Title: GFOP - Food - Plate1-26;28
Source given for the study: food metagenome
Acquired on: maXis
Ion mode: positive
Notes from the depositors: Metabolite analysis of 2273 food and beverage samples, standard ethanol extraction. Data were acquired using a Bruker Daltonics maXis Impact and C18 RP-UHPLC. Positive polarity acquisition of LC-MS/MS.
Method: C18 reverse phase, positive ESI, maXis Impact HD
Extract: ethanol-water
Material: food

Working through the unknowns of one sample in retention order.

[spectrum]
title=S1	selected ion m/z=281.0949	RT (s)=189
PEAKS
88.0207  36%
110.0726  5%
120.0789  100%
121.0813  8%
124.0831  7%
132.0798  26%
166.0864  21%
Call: Likely 3-phenyl-2-(1,3-thiazolidine-4-carbonylamino)propanoic acid, O=C(O)C(Cc1ccccc1)NC(=O)C1CSCN1 or a close isomer (C13H16N2O3S, [M+H]+). Likely class: Carboxylic acids and derivatives. Estimated probability 0.72.
Fragment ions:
  88.0207 = C3H6NS+ loss of C10H11NO3
  120.0789 = C8H10N+ loss of C5H7NO3S
  132.0798 = C9H10N+ loss of C4H7NO3S
  166.0864 = C9H12NO2+ loss of C4H5NOS
Ranked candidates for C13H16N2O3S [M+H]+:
  3-phenyl-2-(1,3-thiazolidine-4-carbonylamino)propanoic acid, O=C(O)C(Cc1ccccc1)NC(=O)C1CSCN1: 72%
  other: 28%

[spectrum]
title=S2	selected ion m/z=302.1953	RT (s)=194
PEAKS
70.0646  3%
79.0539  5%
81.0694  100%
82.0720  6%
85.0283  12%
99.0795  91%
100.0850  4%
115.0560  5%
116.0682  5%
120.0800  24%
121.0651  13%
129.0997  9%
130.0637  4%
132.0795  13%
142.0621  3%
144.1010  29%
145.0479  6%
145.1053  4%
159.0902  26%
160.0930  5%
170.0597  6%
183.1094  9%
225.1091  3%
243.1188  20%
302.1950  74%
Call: Ion C15H28NO5+, likely [M+H]+ of C15H27NO5; structure open. Estimated probability 0.70.
Fragment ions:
  79.0539 = C6H7+
  81.0694 = C6H9+
  85.0283 = C4H5O2+
  99.0795 = C6H11O+
  120.0800 = C8H10N+ loss of C7H18O5
  121.0651 = C8H9O+ loss of C7H19NO4
  130.0637 = C9H8N+ loss of C6H20O5
  132.0795 = C9H10N+ loss of C6H18O5
  144.1010 = C7H14NO2+ loss of C8H14O3
  145.0479 = C6H9O4+ loss of C9H19NO
  243.1188 = C12H19O5+ loss of C3H9N
  302.1950 = C15H28NO5+ (precursor)

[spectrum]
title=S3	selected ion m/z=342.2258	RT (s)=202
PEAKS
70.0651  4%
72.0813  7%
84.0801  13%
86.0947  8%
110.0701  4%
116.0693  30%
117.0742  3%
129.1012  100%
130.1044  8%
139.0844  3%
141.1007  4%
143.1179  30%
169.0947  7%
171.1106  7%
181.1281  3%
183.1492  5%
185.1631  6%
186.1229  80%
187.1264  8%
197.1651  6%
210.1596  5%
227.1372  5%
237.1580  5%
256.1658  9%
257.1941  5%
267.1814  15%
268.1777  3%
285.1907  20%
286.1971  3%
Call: Low-mass fragments fit 143.1179 C7H15N2O+, 116.0693 C5H10NO2+, 86.0947 C5H12N+, 84.0801 C5H10N+, 72.0813 C4H10N+.

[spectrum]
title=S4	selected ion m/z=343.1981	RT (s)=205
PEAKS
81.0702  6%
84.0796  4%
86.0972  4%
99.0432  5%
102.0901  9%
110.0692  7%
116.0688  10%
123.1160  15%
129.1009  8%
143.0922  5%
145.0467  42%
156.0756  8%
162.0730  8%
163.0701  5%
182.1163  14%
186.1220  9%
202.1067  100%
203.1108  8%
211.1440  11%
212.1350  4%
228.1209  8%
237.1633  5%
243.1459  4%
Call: Best ion formula, uncertain: C20H27N2O3+. A better scan would help confirm this. Estimated probability 0.66.
Fragment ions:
  81.0702 = C6H9+
  84.0796 = C5H10N+
  86.0972 = C5H12N+
  99.0432 = C5H7O2+
  102.0901 = C5H12NO+
  116.0688 = C5H10NO2+
  123.1160 = C9H15+
  129.1009 = C6H13N2O+
  182.1163 = C10H16NO2+ loss of C10H11NO
  211.1440 = C11H19N2O2+ loss of C9H8O
  237.1633 = C18H21+ loss of C2H6N2O3
  243.1459 = C15H19N2O+ loss of C5H8O2

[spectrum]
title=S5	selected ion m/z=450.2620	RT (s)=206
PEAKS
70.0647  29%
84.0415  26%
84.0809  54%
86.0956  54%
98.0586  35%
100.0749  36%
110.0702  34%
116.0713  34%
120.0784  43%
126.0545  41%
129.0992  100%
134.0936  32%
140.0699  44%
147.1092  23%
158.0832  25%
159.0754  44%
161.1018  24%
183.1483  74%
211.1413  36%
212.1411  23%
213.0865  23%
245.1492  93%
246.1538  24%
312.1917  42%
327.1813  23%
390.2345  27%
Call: Low-mass fragments fit 116.0713 C5H10NO2+, 86.0956 C5H12N+, 84.0809 C5H10N+, 70.0647 C4H8N+. Often a marker: 86.0956 (leucine or isoleucine immonium), 84.0809 (lysine or pipecolate immonium), 70.0647 (proline immonium); isomers are possible.

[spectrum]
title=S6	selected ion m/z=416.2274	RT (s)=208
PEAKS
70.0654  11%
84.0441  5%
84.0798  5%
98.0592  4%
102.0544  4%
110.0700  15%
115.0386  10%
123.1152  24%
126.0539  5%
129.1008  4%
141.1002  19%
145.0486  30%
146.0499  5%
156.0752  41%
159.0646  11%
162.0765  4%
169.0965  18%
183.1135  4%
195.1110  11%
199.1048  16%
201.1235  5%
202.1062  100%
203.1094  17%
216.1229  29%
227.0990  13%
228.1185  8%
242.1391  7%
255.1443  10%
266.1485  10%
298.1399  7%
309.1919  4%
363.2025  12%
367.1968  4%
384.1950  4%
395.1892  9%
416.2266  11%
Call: Ion C20H34NO8+, likely [M+H]+ of C20H33NO8; structure open. A better scan would help confirm this. Estimated probability 0.89.
Fragment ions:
  70.0654 = C4H8N+
  84.0441 = C4H6NO+
  84.0798 = C5H10N+
  115.0386 = C5H7O3+
  123.1152 = C9H15+
  126.0539 = C6H8NO2+
  145.0486 = C6H9O4+
  159.0646 = C7H11O4+
  202.1062 = C9H16NO4+
  216.1229 = C10H18NO4+
  242.1391 = C12H20NO4+ loss of C8H14O4
  298.1399 = C18H20NO3+ loss of C2H14O5
  416.2266 = C20H34NO8+ (precursor)

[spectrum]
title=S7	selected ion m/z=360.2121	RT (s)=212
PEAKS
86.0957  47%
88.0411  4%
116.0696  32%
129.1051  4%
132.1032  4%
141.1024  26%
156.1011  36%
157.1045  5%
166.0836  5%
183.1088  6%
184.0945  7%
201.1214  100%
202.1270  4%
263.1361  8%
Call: Tentatively Asp-Leu-Ile, CCC(C)C(NC(=O)C(CC(C)C)NC(=O)C(N)CC(=O)O)C(=O)O or a related isomer (C16H29N3O6, [M+H]+). Likely class: Polypeptides. Estimated probability 0.51.
Fragment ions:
  86.0957 = C5H12N+
  116.0696 = C5H10NO2+
  141.1024 = C7H13N2O+
  156.1011 = C8H14NO2+
  166.0836 = C9H12NO2+ loss of C7H18N2O4
  184.0945 = C9H14NO3+ loss of C7H16N2O3
  201.1214 = C9H17N2O3+ loss of C7H13NO3
  263.1361 = C14H19N2O3+ loss of C2H11NO3
Ranked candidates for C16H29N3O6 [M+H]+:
  Asp-Ile-Ile, CCC(C)C(NC(=O)C(NC(=O)C(N)CC(=O)O)C(C)CC)C(=O)O: 11%
  Asp-Leu-Ile, CCC(C)C(NC(=O)C(CC(C)C)NC(=O)C(N)CC(=O)O)C(=O)O: 8%
  Asp-Leu-Leu, CC(C)CC(NC(=O)C(CC(C)C)NC(=O)C(N)CC(=O)O)C(=O)O: 7%
  Asp-Ile-Leu, CCC(C)C(NC(=O)C(N)CC(=O)O)C(=O)NC(CC(C)C)C(=O)O: 7%
  other: 67%

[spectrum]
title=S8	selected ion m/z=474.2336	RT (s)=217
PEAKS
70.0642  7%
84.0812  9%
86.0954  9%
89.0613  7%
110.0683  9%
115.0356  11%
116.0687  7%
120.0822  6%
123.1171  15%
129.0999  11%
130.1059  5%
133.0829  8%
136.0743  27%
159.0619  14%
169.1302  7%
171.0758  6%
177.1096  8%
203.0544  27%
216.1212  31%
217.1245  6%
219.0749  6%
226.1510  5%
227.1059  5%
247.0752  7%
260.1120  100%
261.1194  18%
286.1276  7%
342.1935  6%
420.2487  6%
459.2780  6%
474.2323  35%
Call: Best ion formula, uncertain: C22H36NO10+. Another ion of the same compound would help confirm this. Estimated probability 0.54.
Fragment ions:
  70.0642 = C4H8N+
  84.0812 = C5H10N+
  86.0954 = C5H12N+
  116.0687 = C5H10NO2+
  123.1171 = C9H15+
  136.0743 = C8H10NO+
  177.1096 = C8H17O4+
  203.0544 = C8H11O6+
  216.1212 = C10H18NO4+
  227.1059 = C15H15O2+
  247.0752 = C17H11O2+
  260.1120 = C11H18NO6+
  286.1276 = C13H20NO6+ loss of C9H16O4
  474.2323 = C22H36NO10+ (precursor)

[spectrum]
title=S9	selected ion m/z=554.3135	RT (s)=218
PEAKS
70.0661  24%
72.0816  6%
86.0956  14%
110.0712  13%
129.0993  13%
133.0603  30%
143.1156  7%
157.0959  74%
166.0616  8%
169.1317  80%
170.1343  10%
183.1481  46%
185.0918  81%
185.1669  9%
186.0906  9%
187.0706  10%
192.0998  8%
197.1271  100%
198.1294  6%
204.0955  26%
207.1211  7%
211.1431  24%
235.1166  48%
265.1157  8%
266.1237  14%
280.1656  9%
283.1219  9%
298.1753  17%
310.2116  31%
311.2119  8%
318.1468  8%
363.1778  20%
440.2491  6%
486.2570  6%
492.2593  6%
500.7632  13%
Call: Low-mass fragments fit 86.0956 C5H12N+, 72.0816 C4H10N+, 70.0661 C4H8N+. Often a marker: 70.0661 (proline immonium); isomers are possible.

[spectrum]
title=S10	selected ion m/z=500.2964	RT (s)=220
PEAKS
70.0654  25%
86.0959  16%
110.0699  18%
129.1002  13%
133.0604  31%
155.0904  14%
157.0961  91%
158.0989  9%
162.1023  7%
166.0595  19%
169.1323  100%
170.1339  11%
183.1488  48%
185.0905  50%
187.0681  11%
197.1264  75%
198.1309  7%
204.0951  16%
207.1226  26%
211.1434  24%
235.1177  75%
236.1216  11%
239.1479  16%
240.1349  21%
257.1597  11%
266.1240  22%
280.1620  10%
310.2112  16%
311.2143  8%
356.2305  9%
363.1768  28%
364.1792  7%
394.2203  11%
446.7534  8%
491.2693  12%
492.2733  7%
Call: Low-mass fragments fit 86.0959 C5H12N+, 70.0654 C4H8N+. Often a marker: 86.0959 (leucine or isoleucine immonium), 70.0654 (proline immonium); isomers are possible.

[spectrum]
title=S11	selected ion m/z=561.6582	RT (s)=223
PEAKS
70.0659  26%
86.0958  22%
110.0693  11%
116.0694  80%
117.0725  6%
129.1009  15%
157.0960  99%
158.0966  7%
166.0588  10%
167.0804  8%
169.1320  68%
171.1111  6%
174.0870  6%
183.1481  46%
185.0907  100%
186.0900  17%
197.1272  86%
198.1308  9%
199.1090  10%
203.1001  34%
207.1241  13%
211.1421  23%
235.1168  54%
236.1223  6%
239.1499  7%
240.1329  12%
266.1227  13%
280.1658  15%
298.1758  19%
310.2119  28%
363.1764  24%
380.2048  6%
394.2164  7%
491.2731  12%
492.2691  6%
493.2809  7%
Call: Low-mass fragments fit 116.0694 C5H10NO2+, 86.0958 C5H12N+, 70.0659 C4H8N+. Often a marker: 86.0958 (leucine or isoleucine immonium), 70.0659 (proline immonium); isomers are possible.

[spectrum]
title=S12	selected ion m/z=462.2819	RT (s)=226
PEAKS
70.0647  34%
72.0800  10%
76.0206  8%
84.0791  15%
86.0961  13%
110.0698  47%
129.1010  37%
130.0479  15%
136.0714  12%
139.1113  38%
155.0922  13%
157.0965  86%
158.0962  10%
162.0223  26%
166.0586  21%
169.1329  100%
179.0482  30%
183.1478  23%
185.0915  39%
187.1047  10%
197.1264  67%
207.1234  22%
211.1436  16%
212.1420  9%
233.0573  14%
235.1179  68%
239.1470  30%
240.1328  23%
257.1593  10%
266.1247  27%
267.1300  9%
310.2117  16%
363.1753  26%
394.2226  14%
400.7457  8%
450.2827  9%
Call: Low-mass fragments fit 158.0962 C11H12N+, 86.0961 C5H12N+, 84.0791 C5H10N+, 72.0800 C4H10N+, 70.0647 C4H8N+. Often a marker: 84.0791 (lysine or pipecolate immonium), 70.0647 (proline immonium); isomers are possible.

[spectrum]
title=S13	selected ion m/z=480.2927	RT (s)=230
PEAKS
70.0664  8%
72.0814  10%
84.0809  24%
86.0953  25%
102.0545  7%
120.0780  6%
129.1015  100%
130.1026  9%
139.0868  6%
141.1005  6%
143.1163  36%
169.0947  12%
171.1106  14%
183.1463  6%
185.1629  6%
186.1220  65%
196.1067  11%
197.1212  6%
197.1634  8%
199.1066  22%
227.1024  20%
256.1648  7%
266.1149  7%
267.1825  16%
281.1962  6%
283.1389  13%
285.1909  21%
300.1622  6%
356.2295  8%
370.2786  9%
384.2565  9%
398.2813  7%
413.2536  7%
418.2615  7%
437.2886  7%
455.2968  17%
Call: Best ion formula, uncertain: C27H38N5O3+. A better scan would help confirm this. Estimated probability 0.60.
Fragment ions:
  72.0814 = C4H10N+
  84.0809 = C5H10N+
  86.0953 = C5H12N+
  102.0545 = C4H8NO2+
  129.1015 = C6H13N2O+
  139.0868 = C7H11N2O+
  141.1005 = C7H13N2O+
  143.1163 = C7H15N2O+
  171.1106 = C8H15N2O2+
  185.1629 = C10H21N2O+
  186.1220 = C8H16N3O2+
  196.1067 = C9H14N3O2+
  197.1634 = C11H21N2O+
  199.1066 = C9H15N2O3+
  256.1648 = C12H22N3O3+
  266.1149 = C17H16NO2+
  267.1825 = C18H23N2+
  281.1962 = C14H25N4O2+ loss of C13H13NO
  285.1909 = C13H25N4O3+ loss of C14H13N
  356.2295 = C21H30N3O2+ loss of C6H8N2O
  413.2536 = C23H33N4O3+ loss of C4H5N
  437.2886 = C26H37N4O2+ loss of HNCO

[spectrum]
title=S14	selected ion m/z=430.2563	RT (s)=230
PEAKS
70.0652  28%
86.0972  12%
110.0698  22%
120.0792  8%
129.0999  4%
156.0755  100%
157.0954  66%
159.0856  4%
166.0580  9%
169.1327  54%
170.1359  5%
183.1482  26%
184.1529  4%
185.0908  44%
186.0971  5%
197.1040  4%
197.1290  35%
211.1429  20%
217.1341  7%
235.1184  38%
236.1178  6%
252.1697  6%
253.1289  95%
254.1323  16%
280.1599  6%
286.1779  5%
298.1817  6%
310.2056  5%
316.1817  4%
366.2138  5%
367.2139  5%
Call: Ion C20H36N3O7+, likely [M+H]+ of C20H35N3O7; structure open. A better scan would help confirm this. Estimated probability 0.81.
Fragment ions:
  70.0652 = C4H8N+
  86.0972 = C5H12N+
  110.0698 = C5H8N3+
  120.0792 = C8H10N+
  129.0999 = C6H13N2O+
  156.0755 = C6H10N3O2+
  157.0954 = C7H13N2O2+
  169.1327 = C9H17N2O+
  183.1482 = C10H19N2O+
  185.0908 = C8H13N2O3+
  197.1290 = C10H17N2O2+
  211.1429 = C11H19N2O2+
  236.1178 = C15H14N3+ loss of C5H22O7
  252.1697 = C13H22N3O2+ loss of C7H14O5
  286.1779 = C18H24NO2+ loss of C2H12N2O5
  298.1817 = C12H28NO7+ loss of C8H8N2
  316.1817 = C14H26N3O5+ loss of C6H10O2
Ranked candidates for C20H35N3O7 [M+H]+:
  CCCCCCCC(=O)NC(COC1OC(CO)C(O)C(O)C1O)Cc1cnc[nH]1 (in silico): 16%
  other: 84%

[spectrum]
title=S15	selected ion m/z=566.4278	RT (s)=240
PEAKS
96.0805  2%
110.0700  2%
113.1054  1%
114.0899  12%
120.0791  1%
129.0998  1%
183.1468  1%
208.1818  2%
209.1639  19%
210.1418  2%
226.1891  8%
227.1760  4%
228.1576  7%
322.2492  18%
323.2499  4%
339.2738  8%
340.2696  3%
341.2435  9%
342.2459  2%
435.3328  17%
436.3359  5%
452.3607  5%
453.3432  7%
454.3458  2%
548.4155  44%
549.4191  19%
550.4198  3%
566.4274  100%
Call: Ion C30H56N5O5+, likely [M+H]+ of C30H55N5O5; structure open. Estimated probability 0.84.
Fragment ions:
  96.0805 = C6H10N+
  110.0700 = C5H8N3+
  114.0899 = C6H12NO+
  209.1639 = C12H21N2O+
  210.1418 = C7H20N3O4+
  226.1891 = C12H24N3O+
  227.1760 = C17H23+
  228.1576 = C12H22NO3+
  322.2492 = C18H32N3O2+
  339.2738 = C18H35N4O2+
  340.2696 = C17H34N5O2+
  341.2435 = C18H33N2O4+
  548.4155 = C30H54N5O4+ loss of H2O
  566.4274 = C30H56N5O5+ (precursor)
Ranked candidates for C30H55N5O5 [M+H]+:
  O=C1CCCCCNC(=O)CCCCCNC(=O)CCCCCNC(=O)CCCCCNC(=O)CCCCCN1: 45%
  other: 55%

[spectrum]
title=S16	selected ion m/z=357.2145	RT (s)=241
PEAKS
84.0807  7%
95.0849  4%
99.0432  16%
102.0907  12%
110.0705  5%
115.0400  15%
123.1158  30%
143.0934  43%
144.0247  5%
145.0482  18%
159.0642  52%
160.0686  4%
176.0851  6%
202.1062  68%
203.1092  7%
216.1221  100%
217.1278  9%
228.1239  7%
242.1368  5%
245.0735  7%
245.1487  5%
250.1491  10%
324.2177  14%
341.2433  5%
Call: Reads as magnesium adduct ion (MgC17H34N2O2Cl+). Estimated probability 0.51.
